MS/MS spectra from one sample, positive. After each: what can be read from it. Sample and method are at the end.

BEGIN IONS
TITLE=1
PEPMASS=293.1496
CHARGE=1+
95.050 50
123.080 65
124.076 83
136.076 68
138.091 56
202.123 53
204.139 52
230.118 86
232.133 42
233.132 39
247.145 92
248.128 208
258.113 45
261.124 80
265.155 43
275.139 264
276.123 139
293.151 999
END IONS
Neutral losses: H2O to 275.139, CH4O to 261.124, CH3NO to 248.128, CH2O2 to 247.145. Peaks explained: 275.139 C15H19N2O3+, 248.128 C14H18NO3+, 247.145 C14H19N2O2+, 230.118 C14H16NO2+. Ion C15H21N2O4+, likely [M+H]+ of C15H20N2O4; structure open. Eluted at 3.7 min.
Ranked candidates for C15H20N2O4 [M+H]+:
  Bripiodionen, CC(C)C1OC(=C2C(=O)C(CC(N)=O)N=C2O)C=CC1C (0.17)
  Epiderstatin, CC1CC(C)C(O)=NC1=CC(=O)CC1CC(=O)N=C(O)C1 (0.09)
  none of these (0.74)

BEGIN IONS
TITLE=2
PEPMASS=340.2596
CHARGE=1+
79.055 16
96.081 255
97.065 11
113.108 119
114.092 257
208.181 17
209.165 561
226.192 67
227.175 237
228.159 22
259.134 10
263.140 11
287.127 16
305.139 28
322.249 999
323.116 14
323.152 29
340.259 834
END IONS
Neutral losses: H2O to 322.249. [M+H]+ of C18H33N3O3, probably O=C1CCCCCNC(=O)CCCCCNC(=O)CCCCCN1. Eluted at 3.7 min.
Ranked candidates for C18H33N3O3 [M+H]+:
  O=C1CCCCCNC(=O)CCCCCNC(=O)CCCCCN1 (0.75)
  none of these (0.25)

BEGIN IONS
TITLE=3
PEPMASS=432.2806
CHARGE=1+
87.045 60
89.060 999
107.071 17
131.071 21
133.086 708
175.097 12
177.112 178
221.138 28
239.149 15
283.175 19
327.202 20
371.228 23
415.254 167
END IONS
Peaks explained: 415.254 C18H39O10+, 177.112 C8H17O4+, 89.060 C4H9O2+, 87.045 C4H7O2+. [M+NH4]+ of C18H38O10, probably Nonaethylene glycol, OCCOCCOCCOCCOCCOCCOCCOCCOCCO. Eluted at 3.7 min.
Ranked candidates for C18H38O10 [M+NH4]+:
  Nonaethylene glycol, OCCOCCOCCOCCOCCOCCOCCOCCOCCO (0.88)
  none of these (0.12)

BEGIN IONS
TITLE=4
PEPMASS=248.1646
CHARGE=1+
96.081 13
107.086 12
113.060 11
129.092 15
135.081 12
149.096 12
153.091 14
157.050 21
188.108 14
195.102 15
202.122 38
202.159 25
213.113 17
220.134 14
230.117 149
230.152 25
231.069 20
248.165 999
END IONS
Neutral losses: CH2O2 to 202.159, C2H6O to 202.122. Main product ions: 220.134 C13H18NO2+, 202.159 C14H20N+, 188.108 C12H14NO+, 129.092 C7H13O2+. Tentative composition C15H22NO2+. Eluted at 3.7 min.

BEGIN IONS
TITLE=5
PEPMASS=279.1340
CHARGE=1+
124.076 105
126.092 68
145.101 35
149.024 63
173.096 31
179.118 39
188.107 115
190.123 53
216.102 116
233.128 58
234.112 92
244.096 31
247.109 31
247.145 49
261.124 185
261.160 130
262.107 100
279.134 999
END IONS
Neutral losses: NH3 to 262.107, H2O to 261.124, CH4O to 247.109, CH3NO to 234.112. Tentative composition C14H19N2O4+. Eluted at 3.8 min.

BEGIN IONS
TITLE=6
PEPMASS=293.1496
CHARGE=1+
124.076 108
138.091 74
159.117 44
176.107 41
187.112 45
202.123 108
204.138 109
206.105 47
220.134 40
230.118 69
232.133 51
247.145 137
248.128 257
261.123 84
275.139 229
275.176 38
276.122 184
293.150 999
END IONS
Neutral losses: H2O to 275.139, CH4O to 261.123, CH3NO to 248.128, CH2O2 to 247.145. Fragment formulas: 248.128 C14H18NO3+, 247.145 C14H19N2O2+, 204.138 C13H18NO+, 202.123 C13H16NO+, 138.091 C8H12NO+, 124.076 C7H10NO+. Ion C15H21N2O4+, likely [M+H]+ of C15H20N2O4; structure open. Eluted at 3.8 min.
Ranked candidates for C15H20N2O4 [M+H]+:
  Bripiodionen, CC(C)C1OC(=C2C(=O)C(CC(N)=O)N=C2O)C=CC1C (0.17)
  Epiderstatin, CC1CC(C)C(O)=NC1=CC(=O)CC1CC(=O)N=C(O)C1 (0.09)
  none of these (0.74)

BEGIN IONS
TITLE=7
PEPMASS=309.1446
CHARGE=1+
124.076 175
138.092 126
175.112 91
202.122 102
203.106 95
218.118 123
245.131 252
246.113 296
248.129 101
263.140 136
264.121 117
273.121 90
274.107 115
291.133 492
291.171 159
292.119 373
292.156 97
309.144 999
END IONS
Neutral losses: NH3 to 292.119, CH2O2 to 263.140. Ion formula C15H21N2O5+; adduct and structure open. Eluted at 3.8 min.

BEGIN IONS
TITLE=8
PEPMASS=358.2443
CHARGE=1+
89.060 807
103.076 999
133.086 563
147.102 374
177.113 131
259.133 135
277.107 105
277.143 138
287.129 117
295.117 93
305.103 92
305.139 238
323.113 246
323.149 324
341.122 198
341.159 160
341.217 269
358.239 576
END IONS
Tentatively COCCOCCOCCOCCOCCOCCOCCO or a related isomer (C15H32O8, [M+NH4]+). Class: Organooxygen compounds. Eluted at 3.9 min.
Ranked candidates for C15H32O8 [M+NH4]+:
  COCCOCCOCCOCCOCCOCCOCCO (0.40)
  none of these (0.60)

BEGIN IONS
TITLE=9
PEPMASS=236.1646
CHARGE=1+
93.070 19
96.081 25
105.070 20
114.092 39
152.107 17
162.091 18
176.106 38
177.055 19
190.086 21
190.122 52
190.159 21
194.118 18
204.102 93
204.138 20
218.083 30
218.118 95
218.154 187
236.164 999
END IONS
Neutral losses: H2O to 218.154, CH4O to 204.138, CH2O2 to 190.159, C2H6O to 190.122. Ion formula C14H22NO2+; adduct and structure open. A better scan would help confirm this. Eluted at 3.9 min.

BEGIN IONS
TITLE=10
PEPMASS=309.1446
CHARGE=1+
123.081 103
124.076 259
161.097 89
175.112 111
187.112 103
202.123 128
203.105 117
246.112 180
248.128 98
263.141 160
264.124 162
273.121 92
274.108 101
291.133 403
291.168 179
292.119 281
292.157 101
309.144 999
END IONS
Neutral losses: NH3 to 292.119, H2O + NH3 to 274.108, CH3NO to 264.124, CH2O2 to 263.141. Ion formula C15H21N2O5+; adduct and structure open. Eluted at 4.0 min.

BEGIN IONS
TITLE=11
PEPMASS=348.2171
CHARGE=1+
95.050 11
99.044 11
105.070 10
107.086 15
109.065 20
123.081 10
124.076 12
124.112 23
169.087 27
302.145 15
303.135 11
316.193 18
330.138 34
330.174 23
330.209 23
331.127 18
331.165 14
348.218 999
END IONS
Neutral losses: CH4O to 316.193. Main product ions: 169.087 C9H13O3+, 124.112 C8H14N+, 109.065 C7H9O+. Ion formula C20H30NO4+; adduct and structure open. Eluted at 4.0 min.
Ranked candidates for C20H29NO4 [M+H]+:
  CON=C1CC2C3CCC(=O)C3(CO)CCC2C2(C)CCC(=O)CC12 (0.05)
  CON=C1CC2C3C(O)CC(=O)C3(C)CCC2C2(C)CCC(=O)CC12 (0.05)
  CON=C1CC2C3CCC(=O)C3(C)CCC2C2(C)CCC(=O)CC12O (0.04)
  CON=C1CC2C3CCC(=O)C3(C)CCC2C2(C)CC(O)C(=O)CC12 (0.04)
  none of these (0.82)

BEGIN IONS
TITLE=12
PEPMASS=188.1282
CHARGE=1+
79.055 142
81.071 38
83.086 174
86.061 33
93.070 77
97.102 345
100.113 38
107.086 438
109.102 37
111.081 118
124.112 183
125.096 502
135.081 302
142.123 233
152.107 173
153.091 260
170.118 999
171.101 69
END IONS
Neutral losses: H2O to 170.118, H2O + NH3 to 153.091, CH2O2 to 142.123, CH2O2 + H2O to 124.112. [M+H]+ of C9H17NO3; best candidate, uncertain: 9-amino-9-oxononanoic acid, NC(=O)CCCCCCCC(=O)O. Eluted at 4.0 min.
Ranked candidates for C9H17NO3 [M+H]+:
  9-amino-9-oxononanoic acid, NC(=O)CCCCCCCC(=O)O (0.53)
  8-amino-7-oxononanoic acid, CC(N)C(=O)CCCCCC(=O)O (0.07)
  8-amino-2-methyl-8-oxooctanoic acid, CC(CCCCCC(N)=O)C(=O)O (0.05)
  none of these (0.35)

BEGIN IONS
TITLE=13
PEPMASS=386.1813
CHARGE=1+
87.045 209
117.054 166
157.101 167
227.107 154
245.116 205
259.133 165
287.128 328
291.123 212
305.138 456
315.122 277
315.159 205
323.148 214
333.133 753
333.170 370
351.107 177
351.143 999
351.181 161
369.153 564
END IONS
Ion C18H28NO8+, likely [M+NH4]+ of C18H24O8; structure open. Eluted at 4.1 min.

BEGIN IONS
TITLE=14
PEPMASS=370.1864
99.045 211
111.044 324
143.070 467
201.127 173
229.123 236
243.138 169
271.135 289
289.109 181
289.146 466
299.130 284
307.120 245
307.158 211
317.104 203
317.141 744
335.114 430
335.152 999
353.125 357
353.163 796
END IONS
Ion formula C18H28NO7+; adduct and structure open. A better scan would help confirm this. Eluted at 4.1 min.

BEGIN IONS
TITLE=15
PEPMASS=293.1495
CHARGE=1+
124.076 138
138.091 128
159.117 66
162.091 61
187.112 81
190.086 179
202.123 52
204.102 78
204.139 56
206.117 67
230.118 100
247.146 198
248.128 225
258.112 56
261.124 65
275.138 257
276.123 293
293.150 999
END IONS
Neutral losses: NH3 to 276.123, CH4O to 261.124, CH3NO to 248.128, CH2O2 to 247.146. Ion C15H21N2O4+, likely [M+H]+ of C15H20N2O4; structure open. Eluted at 4.3 min.
Ranked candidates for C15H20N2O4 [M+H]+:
  Bripiodionen, CC(C)C1OC(=C2C(=O)C(CC(N)=O)N=C2O)C=CC1C (0.17)
  Epiderstatin, CC1CC(C)C(O)=NC1=CC(=O)CC1CC(=O)N=C(O)C1 (0.09)
  none of these (0.74)

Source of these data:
Source given for the study: environmental samples
MS platform: Q Exactive
Study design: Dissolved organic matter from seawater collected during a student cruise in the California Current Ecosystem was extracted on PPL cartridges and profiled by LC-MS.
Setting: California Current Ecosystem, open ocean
Material: seawater dissolved organic matter
Extract: solid-phase extraction, PPL cartridge
Study: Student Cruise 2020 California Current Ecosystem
